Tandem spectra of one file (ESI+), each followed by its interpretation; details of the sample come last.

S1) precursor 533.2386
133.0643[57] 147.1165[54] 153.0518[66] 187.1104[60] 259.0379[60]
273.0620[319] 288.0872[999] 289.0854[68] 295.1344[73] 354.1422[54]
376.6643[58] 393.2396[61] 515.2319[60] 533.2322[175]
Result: Ion formula probably C28H37O10+. This scan alone may not settle the call. Some main peaks are unassigned, so the spectrum may be mixed. Observed at 218 s.

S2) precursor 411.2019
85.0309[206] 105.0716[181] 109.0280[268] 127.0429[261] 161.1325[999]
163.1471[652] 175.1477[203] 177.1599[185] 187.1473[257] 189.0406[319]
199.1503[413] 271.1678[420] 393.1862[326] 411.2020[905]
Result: Likely formula C21H30O8 ([M+H]+, ion C21H31O8+). Observed at 221 s.

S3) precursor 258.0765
159.0696[14] 183.0710[7] 184.0732[11] 187.0617[22] 214.0495[10]
215.0582[43] [C12H9NO3+•] 216.0679[8] 226.1217[26] 229.0520[8] 230.0824[18] [C13H12NO3+]
243.0536[273] [C13H9NO4+•] 244.0561[44] 258.0763[999] [precursor]
Result: Likely formula C14H11NO4 ([M+H]+, ion C14H12NO4+). Observed at 226 s.

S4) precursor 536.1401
242.1137[21] 245.0737[20] 273.0627[178] [C14H11NO5+•] 274.0681[28] 288.0862[999] [C15H14NO5+]
289.0903[202] 536.1397[486] [precursor]
Result: Ion formula probably C24H26NO13+. Observed at 228 s.

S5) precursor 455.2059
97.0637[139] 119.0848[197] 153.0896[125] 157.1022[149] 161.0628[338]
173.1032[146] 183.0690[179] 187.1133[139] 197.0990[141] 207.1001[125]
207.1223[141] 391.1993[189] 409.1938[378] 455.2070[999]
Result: Ion formula probably C26H31O7+. This scan alone may not settle the call. Observed at 230 s.

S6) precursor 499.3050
93.0683[125] 107.0840[316] 119.0852[198] [C9H11+] 121.1010[178] [C9H13+] 123.0798[123] [C8H11O+]
133.1018[999] [C10H13+] 134.1070[108] 135.1174[188] [C10H15+] 161.0967[119] [C11H13O+] 417.2852[116]
463.2816[165] 481.2949[973] [C30H41O5+] 482.2961[280] 499.3065[338] [precursor]
Result: Ion formula probably C30H43O6+. Observed at 232 s.

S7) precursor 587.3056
97.0309[122] 121.1031[87] 127.0360[96] 145.1008[195] [C11H13+] 159.1183[245]
161.1323[474] [C12H17+] 201.1641[666] [C15H21+] 202.1705[119] 219.1743[999] [C15H23O+] 220.1812[112]
237.1877[307] 467.2224[285] 468.2300[92] 587.3100[331] [precursor]
Result: Ion formula probably C29H47O12+. This scan alone may not settle the call. Observed at 233 s.

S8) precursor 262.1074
133.1000[37] 155.0478[22] 175.0448[44] 187.0397[90] [C11H7O3+] 203.0705[276] [C12H11O3+]
203.1816[27] 204.0757[31] 212.0433[47] 215.0407[23] 227.0716[67]
230.0600[49] 245.0813[999] [C14H13O4+] 246.0871[147] 260.1040[30]
Result: Ion formula probably C14H16NO4+. Another ion of the same compound would help confirm this. Observed at 236 s.

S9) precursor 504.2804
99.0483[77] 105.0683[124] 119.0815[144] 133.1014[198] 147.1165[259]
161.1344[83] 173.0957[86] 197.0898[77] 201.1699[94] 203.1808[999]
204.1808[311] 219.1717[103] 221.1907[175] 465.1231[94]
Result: Ion formula probably C24H42NO10+. Observed at 236 s.

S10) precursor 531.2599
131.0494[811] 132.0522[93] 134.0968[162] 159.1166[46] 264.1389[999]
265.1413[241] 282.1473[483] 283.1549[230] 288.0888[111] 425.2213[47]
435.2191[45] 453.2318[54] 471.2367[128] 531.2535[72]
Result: Ion formula probably C29H39O9+. This scan alone may not settle the call. Observed at 237 s.

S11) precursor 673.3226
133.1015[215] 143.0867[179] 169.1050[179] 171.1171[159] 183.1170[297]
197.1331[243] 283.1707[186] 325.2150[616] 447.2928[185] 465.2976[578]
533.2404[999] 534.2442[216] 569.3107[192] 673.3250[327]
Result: Low-mass fragments fit 171.1171 C13H15+, 133.1015 C10H13+. No confident formula. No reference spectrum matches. Observed at 238 s.

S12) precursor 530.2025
131.0495[999] [C9H7O+] 134.0933[149] 146.1092[78] 198.0979[79] [C6H16NO6+] 264.1378[967] [C18H18NO+]
265.1415[146] 282.1476[743] 283.0904[321] 284.1043[82] 423.2139[127]
471.2391[94] 527.2314[193] 528.2537[84] 530.2083[308] [precursor]
Result: Likely formula C27H31NO10 ([M+H]+, ion C27H32NO10+). Observed at 238 s.

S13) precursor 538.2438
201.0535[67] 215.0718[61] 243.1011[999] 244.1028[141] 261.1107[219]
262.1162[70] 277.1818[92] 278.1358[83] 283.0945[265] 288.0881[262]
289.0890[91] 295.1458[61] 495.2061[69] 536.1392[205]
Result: Ion formula probably C30H36NO8+. Observed at 238 s.

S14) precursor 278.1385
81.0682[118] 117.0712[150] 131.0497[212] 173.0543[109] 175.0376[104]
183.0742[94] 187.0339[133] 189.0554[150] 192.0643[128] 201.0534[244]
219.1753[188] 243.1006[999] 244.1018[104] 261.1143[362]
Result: Ion formula probably C15H20NO4+. Observed at 239 s.

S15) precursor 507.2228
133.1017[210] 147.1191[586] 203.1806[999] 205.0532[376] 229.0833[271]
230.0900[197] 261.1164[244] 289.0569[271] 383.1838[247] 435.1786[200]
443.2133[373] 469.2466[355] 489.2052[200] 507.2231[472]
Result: Ion formula probably C26H35O10+. This scan alone may not settle the call. Observed at 241 s.

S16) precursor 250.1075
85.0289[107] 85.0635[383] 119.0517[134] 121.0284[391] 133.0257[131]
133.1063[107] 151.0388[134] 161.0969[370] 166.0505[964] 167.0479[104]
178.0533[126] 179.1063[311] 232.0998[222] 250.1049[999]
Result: Low-mass fragments fit 151.0388 C8H7O3+, 85.0289 C4H5O2+. No confident formula. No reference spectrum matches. Observed at 241 s.

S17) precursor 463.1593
145.0655[60] [C10H9O+] 161.0589[45] 169.1015[38] 171.0759[38] 173.0603[39]
173.0962[44] [C12H13O+] 174.1008[37] 197.0940[60] 199.1101[378] 200.1153[44]
201.1275[50] [C14H17O+] 215.1073[999] [C14H15O2+] 216.1078[158] 365.1924[44]
Result: Ion formula probably C23H27O10+. This scan alone may not settle the call. Observed at 242 s.

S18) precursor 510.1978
159.0282[102] [C6H7O5+] 160.0762[269] [C10H10NO+] 176.0492[50] 176.0711[246] [C10H10NO2+] 188.0704[331] [C11H10NO2+]
189.0746[55] 190.0772[58] 226.1238[82] [C15H16NO+] 244.1331[322] [C15H18NO2+] 245.1390[59]
262.1449[999] [C15H20NO3+] 263.1470[78] 283.0936[116] 289.0636[78]
Result: Ion formula probably C24H32NO11+. Observed at 244 s.

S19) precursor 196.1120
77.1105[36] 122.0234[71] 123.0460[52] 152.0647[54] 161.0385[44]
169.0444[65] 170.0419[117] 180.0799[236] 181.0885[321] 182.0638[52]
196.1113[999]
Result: The ion is C14H14N+. May be an in-source fragment. Observed at 245 s.

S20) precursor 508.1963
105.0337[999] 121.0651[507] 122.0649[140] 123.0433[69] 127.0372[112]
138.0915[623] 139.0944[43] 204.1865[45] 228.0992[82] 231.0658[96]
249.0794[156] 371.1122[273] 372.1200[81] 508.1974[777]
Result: Low-mass fragments fit 138.0915 C8H12NO+, 121.0651 C8H9O+. No confident formula. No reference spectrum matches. Observed at 246 s.

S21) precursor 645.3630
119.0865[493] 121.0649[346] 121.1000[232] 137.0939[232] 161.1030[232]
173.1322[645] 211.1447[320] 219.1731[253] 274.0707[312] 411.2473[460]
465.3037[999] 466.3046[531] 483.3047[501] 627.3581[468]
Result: Low-mass fragments fit 173.1322 C13H17+, 121.0649 C8H9O+. No confident formula. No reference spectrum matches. Observed at 251 s.

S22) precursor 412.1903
102.0372[59] [C4H8NS+] 134.0603[999] [C8H8NO+] 135.0643[174] 166.0862[59] [C9H12NO2+] 184.0999[57]
261.1277[253] [C11H21N2O3S+] 282.1287[949] [C15H22O3S+•] 283.1251[204] 284.1254[67] [C12H18N3O5+] 365.0482[71]
380.0602[107] 390.0551[74] 394.1812[382] [C19H28N3O4S+] 412.1921[247] [precursor]
Result: Ion formula probably C19H30N3O5S+. Observed at 253 s.

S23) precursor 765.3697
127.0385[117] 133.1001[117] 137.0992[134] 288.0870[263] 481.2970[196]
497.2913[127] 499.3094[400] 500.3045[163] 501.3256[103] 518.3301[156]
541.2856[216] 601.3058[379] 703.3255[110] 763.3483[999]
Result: Ion formula probably C39H57O15+. Observed at 254 s.

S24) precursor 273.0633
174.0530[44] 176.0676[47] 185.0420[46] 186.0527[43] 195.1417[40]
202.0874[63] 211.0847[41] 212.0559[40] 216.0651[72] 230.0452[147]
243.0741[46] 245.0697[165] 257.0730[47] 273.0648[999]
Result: No confident formula. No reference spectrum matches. Observed at 254 s.

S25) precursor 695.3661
137.0959[123] [C9H13O+] 149.0976[146] 159.1175[156] [C12H15+] 207.1370[80] 225.1273[108] [C16H17O+]
297.1870[128] 479.2845[80] [C23H43O10+] 495.2754[126] 497.2904[534] [C30H41O6+] 498.2930[197]
515.3024[999] [C30H43O7+] 516.3017[200] 517.3188[102] 533.3143[154]
Result: Ion formula probably C36H55O13+. This scan alone may not settle the call. Observed at 255 s.

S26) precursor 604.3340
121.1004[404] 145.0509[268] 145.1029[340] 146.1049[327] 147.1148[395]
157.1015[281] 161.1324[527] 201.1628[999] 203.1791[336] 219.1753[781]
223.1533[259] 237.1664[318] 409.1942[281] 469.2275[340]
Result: Low-mass fragments fit 161.1324 C12H17+, 157.1015 C12H13+, 145.0509 C7H5N4+. No confident formula. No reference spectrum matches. Observed at 259 s.

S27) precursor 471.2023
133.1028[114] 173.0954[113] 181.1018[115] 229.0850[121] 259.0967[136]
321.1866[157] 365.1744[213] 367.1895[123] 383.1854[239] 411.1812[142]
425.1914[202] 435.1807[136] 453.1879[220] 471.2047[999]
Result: [M+H]+ of C26H30O8; probably Limonin, CC1(C)OC2CC(=O)OCC23C1CC(=O)C1(C)C3CCC2(C)C(c3ccoc3)OC(=O)C3OC321 or a near isomer. Observed at 262 s.

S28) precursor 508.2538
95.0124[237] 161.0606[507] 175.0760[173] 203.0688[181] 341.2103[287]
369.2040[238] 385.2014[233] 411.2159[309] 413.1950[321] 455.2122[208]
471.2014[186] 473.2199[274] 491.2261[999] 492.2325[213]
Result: Ion formula probably C26H38NO9+. This scan alone may not settle the call. Observed at 263 s.

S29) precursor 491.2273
161.0587[337] 341.2105[218] [C22H29O3+] 367.1899[213] [C23H27O4+] 369.2068[421] [C23H29O4+] 385.2015[335] [C23H29O5+]
393.2087[97] 411.2186[214] 413.1959[125] [C24H29O6+] 427.2057[91] 429.2258[210]
437.1887[112] 455.2080[217] [C26H31O7+] 473.2176[267] [C26H33O8+] 491.2297[999] [precursor]
Result: Ion formula probably C26H35O9+. Observed at 264 s.

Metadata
Organism: Citrus sinensis
Mass spectrometer: maXis 4G
Preparation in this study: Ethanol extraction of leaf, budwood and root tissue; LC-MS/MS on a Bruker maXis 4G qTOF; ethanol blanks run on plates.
This injection: setting: orchard grove; extract: ethanol; material: Roots; health: Sick; genotype: rootstock Swingle; strain: Valencia scion; disease rating: 4
Project: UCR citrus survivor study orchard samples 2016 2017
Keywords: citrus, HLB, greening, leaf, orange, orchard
